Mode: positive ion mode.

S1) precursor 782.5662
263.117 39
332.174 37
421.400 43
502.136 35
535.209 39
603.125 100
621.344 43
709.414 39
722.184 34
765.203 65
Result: Tentative composition C44H81NO8P+. This scan alone may not settle the call. Some main peaks are unassigned, so the spectrum may be mixed. RT = 5251 s Collision energy 35.

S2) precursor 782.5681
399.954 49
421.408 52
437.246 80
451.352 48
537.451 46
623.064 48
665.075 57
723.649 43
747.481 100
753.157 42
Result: Tentative composition C44H81NO8P+. Some main peaks are unassigned, so the spectrum may be mixed. RT = 5272 s Collision energy 35.

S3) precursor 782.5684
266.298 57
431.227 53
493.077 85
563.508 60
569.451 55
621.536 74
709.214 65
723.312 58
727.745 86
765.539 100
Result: Tentative composition C44H81NO8P+. This scan alone may not settle the call. Some main peaks are unassigned, so the spectrum may be mixed. RT = 5330 s Collision energy 35.

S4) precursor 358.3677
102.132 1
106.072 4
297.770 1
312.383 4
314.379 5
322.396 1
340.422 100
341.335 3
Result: Tentative composition C22H48NO2+. Some main peaks are unassigned, so the spectrum may be mixed. RT = 5330 s Collision energy 35.

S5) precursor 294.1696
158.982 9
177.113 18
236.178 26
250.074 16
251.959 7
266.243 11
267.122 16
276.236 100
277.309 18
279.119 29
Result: The ion is C16H24NO4+. This scan alone may not settle the call. Some main peaks are unassigned, so the spectrum may be mixed. RT = 5354 s Collision energy 35.

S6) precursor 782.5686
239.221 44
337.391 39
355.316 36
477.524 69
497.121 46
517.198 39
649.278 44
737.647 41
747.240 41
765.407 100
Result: Tentative composition C44H81NO8P+. Some main peaks are unassigned, so the spectrum may be mixed. RT = 5363 s Collision energy 35.

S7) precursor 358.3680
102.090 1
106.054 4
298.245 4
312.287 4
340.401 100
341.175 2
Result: Tentative composition C22H48NO2+. Some main peaks are unassigned, so the spectrum may be mixed. RT = 5393 s Collision energy 35.

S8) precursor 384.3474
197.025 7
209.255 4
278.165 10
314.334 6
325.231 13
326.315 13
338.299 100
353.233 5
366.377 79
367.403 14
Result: Tentative composition C23H46NO3+. This scan alone may not settle the call. Some main peaks are unassigned, so the spectrum may be mixed. RT = 5401 s Collision energy 35.

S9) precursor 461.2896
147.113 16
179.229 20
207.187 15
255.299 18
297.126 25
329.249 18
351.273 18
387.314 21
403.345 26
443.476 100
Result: Mass differences fit C5H8O4 to 329.249. No formula scored well. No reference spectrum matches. RT = 5417 s Collision energy 35.

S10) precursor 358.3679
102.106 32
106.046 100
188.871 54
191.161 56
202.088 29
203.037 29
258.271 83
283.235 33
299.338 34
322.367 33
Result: Tentative composition C22H48NO2+. Some main peaks are unassigned, so the spectrum may be mixed. RT = 5420 s Collision energy 35.

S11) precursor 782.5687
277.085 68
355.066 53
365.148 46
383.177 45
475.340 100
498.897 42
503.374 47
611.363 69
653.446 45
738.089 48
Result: Tentative composition C44H81NO8P+. This scan alone may not settle the call. RT = 5422 s Collision energy 35.

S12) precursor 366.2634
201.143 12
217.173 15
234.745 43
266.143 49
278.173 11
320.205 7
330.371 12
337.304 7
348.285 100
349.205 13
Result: Tentative composition C21H36NO4+. This scan alone may not settle the call. Some main peaks are unassigned, so the spectrum may be mixed. RT = 5445 s Collision energy 35.

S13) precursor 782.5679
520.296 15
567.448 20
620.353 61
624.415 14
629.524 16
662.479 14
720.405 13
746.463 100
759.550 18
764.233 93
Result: Tentative composition C44H81NO8P+. Some main peaks are unassigned, so the spectrum may be mixed. RT = 5448 s Collision energy 35.

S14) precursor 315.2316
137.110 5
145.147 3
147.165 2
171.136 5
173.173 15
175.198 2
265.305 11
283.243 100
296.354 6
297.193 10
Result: Tentative composition C21H31O2+. RT = 5475 s Collision energy 35.

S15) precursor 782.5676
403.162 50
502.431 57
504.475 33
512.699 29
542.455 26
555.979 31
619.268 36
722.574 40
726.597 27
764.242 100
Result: Tentative composition C44H81NO8P+. This scan alone may not settle the call. Some main peaks are unassigned, so the spectrum may be mixed. RT = 5505 s Collision energy 35.

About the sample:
Listed for the study as a whole: Petroselinum crispum, blank sample
Mass spectrometer: LTQ-FT (Thermo Fisher Scientific)
Sample metadata: cultivar: Paramount; organism: Petroselinum crispum; treatment: greenhouse grown, 15N labeled
Project: LC-MS analysis of parsley
